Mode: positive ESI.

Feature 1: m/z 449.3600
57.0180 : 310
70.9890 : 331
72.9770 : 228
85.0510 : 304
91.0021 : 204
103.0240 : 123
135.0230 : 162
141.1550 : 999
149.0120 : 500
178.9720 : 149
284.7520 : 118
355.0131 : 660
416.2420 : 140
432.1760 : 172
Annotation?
Best ion formula, uncertain: C26H50NaO4+. Another ion of the same compound would help confirm this. Some main peaks are unassigned, so the spectrum may be mixed. Retention time: 29.4 min.

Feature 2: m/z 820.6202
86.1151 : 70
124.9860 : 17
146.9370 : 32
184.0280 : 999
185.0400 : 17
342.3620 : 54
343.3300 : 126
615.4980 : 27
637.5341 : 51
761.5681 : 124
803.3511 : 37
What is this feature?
Tentatively the lipid PC 40:4 (C48H88NO8P, [M+H-H2O]+). Retention time: 29.4 min.
Assigned peaks: 761.5681 C45H80NO6P+•; 637.5341 C46H69O+; 184.0280 C8H9O3P+•

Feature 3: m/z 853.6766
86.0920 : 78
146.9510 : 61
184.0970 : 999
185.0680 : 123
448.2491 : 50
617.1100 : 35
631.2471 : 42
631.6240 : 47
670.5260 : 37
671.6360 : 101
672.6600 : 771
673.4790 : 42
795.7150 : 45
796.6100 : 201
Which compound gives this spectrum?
Probably SM 42:1;O3, C47H95N2O7P, as [M+Na]+. This scan alone may not settle the call. Retention time: 29.4 min.
Assigned peaks: 672.6600 C43H87NNaO2+; 184.0970 C9H14NO3+

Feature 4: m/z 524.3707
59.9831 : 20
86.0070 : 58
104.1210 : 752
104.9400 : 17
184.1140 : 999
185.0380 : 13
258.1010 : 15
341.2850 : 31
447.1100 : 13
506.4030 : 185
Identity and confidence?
Best ion formula, uncertain: C26H55NO7P+. This scan alone may not settle the call. Some main peaks are unassigned, so the spectrum may be mixed. Retention time: 29.4 min.

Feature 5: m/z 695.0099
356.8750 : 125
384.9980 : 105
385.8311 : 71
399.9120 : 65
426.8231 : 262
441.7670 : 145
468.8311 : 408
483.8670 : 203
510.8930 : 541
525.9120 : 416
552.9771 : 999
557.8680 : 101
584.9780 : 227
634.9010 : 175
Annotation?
Likely inorganic or metal-containing ion. Retention time: 29.4 min.

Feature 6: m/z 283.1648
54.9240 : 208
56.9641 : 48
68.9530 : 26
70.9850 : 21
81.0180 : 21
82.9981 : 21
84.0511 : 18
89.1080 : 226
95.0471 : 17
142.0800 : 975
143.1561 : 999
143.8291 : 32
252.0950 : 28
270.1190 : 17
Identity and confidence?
Best ion formula, uncertain: C14H23N2O4+. This scan alone may not settle the call. Some main peaks are unassigned, so the spectrum may be mixed. Retention time: 29.5 min.

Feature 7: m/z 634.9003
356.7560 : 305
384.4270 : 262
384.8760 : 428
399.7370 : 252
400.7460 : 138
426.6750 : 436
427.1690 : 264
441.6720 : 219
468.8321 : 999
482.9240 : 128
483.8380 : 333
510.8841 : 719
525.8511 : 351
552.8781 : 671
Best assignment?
Likely inorganic or metal-containing ion. Retention time: 29.5 min.

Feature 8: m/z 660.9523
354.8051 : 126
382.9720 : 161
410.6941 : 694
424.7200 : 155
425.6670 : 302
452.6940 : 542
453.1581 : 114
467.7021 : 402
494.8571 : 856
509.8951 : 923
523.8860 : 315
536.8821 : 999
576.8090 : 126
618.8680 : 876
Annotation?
Likely inorganic or metal-containing ion. Retention time: 29.5 min.

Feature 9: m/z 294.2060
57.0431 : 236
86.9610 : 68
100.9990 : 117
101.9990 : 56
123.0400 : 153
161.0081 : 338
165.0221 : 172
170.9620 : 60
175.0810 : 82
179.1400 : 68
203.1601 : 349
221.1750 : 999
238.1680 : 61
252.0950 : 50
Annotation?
Best ion formula, uncertain: C17H28NO3+. This scan alone may not settle the call. Some main peaks are unassigned, so the spectrum may be mixed. Retention time: 29.5 min.

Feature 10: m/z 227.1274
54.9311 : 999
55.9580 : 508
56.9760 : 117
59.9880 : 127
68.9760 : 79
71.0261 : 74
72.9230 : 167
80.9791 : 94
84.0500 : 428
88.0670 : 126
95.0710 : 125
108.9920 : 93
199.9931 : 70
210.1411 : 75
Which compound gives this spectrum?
Best ion formula, uncertain: C12H19O4+. This scan alone may not settle the call. Some main peaks are unassigned, so the spectrum may be mixed. Retention time: 29.5 min.

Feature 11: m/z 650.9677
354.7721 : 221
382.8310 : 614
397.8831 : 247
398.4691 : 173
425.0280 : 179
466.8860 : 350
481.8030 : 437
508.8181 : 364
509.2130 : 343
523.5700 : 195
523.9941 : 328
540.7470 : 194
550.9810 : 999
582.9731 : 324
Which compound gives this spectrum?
Likely inorganic or metal-containing ion. Retention time: 29.5 min.

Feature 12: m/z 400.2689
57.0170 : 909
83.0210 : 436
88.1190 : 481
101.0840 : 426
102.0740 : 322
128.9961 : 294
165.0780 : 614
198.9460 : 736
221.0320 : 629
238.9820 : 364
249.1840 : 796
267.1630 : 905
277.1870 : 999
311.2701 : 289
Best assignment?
Best ion formula, uncertain: C21H38NO6+. Some main peaks are unassigned, so the spectrum may be mixed. Retention time: 29.5 min.

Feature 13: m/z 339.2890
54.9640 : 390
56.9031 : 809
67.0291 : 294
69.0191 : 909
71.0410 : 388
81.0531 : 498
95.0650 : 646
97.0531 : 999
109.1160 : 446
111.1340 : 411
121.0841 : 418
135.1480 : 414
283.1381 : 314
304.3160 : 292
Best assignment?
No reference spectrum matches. Formula: undetermined. Retention time: 29.5 min.

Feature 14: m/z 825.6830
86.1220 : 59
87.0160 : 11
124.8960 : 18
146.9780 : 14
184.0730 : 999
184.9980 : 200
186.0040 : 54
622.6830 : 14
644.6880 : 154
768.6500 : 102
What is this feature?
Best ion formula, uncertain: C48H94N2O6P+. Retention time: 29.5 min.
Assigned peaks: 184.0730 C5H15NO4P+

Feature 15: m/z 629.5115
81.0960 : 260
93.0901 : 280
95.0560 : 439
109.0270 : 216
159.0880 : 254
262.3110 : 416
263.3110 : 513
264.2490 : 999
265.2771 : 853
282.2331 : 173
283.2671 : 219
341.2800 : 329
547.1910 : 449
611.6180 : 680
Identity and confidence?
Best ion formula, uncertain: C38H70NaO5+. Another ion of the same compound would help confirm this. Retention time: 29.5 min.

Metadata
Source: Homo sapiens
Mass spectrometer: Orbitrap Eclipse
Preparation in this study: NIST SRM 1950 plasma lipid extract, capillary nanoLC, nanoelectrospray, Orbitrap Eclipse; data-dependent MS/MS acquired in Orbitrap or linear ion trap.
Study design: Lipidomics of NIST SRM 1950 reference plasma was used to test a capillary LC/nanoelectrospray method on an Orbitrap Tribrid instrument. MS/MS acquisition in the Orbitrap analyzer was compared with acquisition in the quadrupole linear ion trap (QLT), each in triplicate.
Method: MS/MS in quadrupole linear ion trap
Material: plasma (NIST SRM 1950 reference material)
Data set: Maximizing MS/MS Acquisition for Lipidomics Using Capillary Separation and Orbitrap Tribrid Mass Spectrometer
